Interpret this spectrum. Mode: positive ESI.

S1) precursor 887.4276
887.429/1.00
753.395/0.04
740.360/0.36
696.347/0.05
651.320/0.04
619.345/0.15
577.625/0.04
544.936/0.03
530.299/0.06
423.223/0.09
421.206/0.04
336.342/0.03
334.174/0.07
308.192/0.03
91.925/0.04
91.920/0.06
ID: [M+Na]+ of C43H60N8O11; a weak lead is CC(C)CC1NC(=O)C(NC(=O)c2ncccc2O)C(C)OC(=O)C(c2ccccc2)N(C)C(=O)C(C)NC(=O)C(C(C)C(C)C)NC(=O)CN(C)C(=O)C2CC(O)CN2C1=O or something close to it. Eluted at 6.4 min.
Possible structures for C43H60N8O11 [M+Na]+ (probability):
  15% CC(C)CC1NC(=O)C(NC(=O)c2ncccc2O)C(C)OC(=O)C(c2ccccc2)N(C)C(=O)C(C)NC(=O)C(C(C)C(C)C)NC(=O)CN(C)C(=O)C2CC(O)CN2C1=O
  8% Etamycin VI-2, CCC(C)C1NC(=O)C(NC(=O)c2ncccc2O)C(C)OC(=O)C(c2ccccc2)N(C)C(=O)C(C)NC(=O)C(C(C)C(C)C)NC(=O)CN(C)C(=O)C2CC(O)CN2C1=O
  77% not listed

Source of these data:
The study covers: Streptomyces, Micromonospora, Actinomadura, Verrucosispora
Mass spectrometer: Q Exactive
Sample metadata: extract: ethyl acetate; time: 7 days; method: Q Exactive, C18, positive mode; material: bacterial culture crude extract; strain: PTE-054; medium: medium A1
Study: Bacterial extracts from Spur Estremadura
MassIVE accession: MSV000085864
